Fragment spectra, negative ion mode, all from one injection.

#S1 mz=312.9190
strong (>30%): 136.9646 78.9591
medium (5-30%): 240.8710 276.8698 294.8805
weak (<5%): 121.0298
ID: Likely inorganic or metal-containing ion. tR 502 s. CE 77.

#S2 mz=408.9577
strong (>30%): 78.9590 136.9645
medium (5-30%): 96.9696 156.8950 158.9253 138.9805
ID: Likely inorganic or metal-containing ion. tR 502 s. CE 77.

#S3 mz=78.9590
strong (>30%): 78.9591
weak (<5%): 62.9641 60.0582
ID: Likely inorganic or metal-containing ion. A better scan would help confirm this. tR 504 s. CE 77.

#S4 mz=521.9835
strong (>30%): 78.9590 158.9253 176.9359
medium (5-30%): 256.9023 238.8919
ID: C10H15N5O14P3-; most likely C10H16N5O14P3 as [M-H]-. No structure assigned. Much of the strong signal is not assigned to this ion. tR 505 s. CE 77.

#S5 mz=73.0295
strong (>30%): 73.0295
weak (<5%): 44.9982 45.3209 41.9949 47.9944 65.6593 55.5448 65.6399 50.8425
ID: Composition C3H5O2-; not identified further. tR 505 s. CE 77.

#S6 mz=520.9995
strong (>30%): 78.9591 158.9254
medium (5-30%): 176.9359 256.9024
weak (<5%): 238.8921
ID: C10H16N6O13P3-; most likely C10H17N6O13P3 as [M-H]-. No structure assigned. Much of the strong signal is not assigned to this ion. tR 506 s. CE 77.

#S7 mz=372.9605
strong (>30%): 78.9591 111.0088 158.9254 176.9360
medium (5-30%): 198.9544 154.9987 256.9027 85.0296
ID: Likely inorganic or metal-containing ion. tR 507 s. CE 77.

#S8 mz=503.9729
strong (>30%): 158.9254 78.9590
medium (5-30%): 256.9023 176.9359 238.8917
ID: C10H13N5O13P3-; most likely C10H14N5O13P3 as [M-H]-. No structure assigned. Much of the strong signal is not assigned to this ion. tR 507 s. CE 77.

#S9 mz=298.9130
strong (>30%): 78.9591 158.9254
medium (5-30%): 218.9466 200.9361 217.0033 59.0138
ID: Losses from the precursor: HPO3 to 218.9466, H3PO4 to 200.9361. By mass alone: 59.0138 C2H3O2-. Formula: undetermined. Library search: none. tR 508 s. CE 77.

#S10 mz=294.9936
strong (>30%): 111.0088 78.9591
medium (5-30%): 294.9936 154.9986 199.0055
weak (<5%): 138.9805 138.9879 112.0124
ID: By mass alone: 111.0088 C5H3O3-. Tentative formulas, best first: C12H9O5P2- (64% of fragment height). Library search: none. tR 508 s. CE 77.

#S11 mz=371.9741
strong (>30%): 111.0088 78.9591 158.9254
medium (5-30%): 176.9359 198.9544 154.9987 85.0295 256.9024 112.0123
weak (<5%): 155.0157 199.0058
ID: By mass alone: 111.0088 C5H3O3-, 85.0295 C4H5O2-. Formula: undetermined. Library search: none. tR 508 s. CE 77.

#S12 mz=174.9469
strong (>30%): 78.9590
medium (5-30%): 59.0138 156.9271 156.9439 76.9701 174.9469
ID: Likely inorganic or metal-containing ion. tR 509 s. CE 77.

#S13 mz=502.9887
strong (>30%): 78.9590 [O3P-] 158.9254
medium (5-30%): 408.0115 [C10H12N5O9P2- loss of H2NO3P] 134.0474 [C5H4N5-] 176.9359 426.0222 272.9572 [C5H7O9P2-]
ID: Tentative composition C10H14N6O12P3-. tR 509 s. CE 77.

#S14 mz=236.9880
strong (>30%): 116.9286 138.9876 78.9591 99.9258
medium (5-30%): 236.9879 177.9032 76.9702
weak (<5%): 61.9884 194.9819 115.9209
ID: Likely inorganic or metal-containing ion. The spectrum may be mixed. tR 509 s. CE 77.

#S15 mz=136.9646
strong (>30%): 136.9646 [C2H2O5P- precursor] 78.9591 [O3P- loss of C2H2O2]
ID: Tentative composition C2H2O5P-. tR 511 s. CE 77.
Chance of each structure for C2H3O5P [M-H]-: O=C1COP(=O)(O)O1 (in silico): 0.11 | none of these: 0.89

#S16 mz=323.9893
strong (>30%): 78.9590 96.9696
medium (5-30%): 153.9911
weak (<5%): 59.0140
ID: Likely inorganic or metal-containing ion. tR 511 s. CE 77.

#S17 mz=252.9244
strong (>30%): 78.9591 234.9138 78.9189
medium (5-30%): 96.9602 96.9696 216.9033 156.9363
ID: Likely inorganic or metal-containing ion. tR 511 s. CE 77.

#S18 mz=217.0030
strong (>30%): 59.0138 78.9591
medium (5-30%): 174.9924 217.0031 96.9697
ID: Losses from the precursor: C2H2O to 174.9924. By mass alone: 59.0138 C2H3O2-. Tentative formulas, best first: C4H11O6P2- (58% of fragment height). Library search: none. tR 512 s. CE 77.

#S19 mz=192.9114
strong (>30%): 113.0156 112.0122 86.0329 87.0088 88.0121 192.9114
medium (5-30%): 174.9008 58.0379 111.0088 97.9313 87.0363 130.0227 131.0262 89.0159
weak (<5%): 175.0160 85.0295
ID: Likely inorganic or metal-containing ion. A better scan would help confirm this. The spectrum may be mixed. tR 512 s. CE 77.

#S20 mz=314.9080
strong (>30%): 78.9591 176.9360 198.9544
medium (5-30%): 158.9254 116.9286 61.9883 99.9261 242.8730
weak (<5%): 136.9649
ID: Likely inorganic or metal-containing ion. tR 513 s. CE 77.

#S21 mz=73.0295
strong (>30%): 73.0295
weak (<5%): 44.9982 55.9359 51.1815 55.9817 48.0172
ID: Composition C3H5O2-; not identified further. Possibly formed in the source. tR 516 s. CE 77.

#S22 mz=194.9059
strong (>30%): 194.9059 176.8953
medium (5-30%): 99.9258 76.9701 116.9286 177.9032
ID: Likely inorganic or metal-containing ion. tR 517 s. CE 77.

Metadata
Species: Mus musculus
Instrument: Thermo orbitrap exploris 240
Preparation in this study: Cells extracted with cold methanol containing D8-Phe, chloroform/water partition, 10-kDa filtration of aqueous phase; HILIC (BEH Amide) Vanquish coupled to Orbitrap Exploris 240, negative mode.
Treatment: 13C-labelled BCAA (Leu, Ile, Val) tracer
Time: 2 h
Genotype: control (empty vector)
Material: differentiated brown adipocytes
Sample: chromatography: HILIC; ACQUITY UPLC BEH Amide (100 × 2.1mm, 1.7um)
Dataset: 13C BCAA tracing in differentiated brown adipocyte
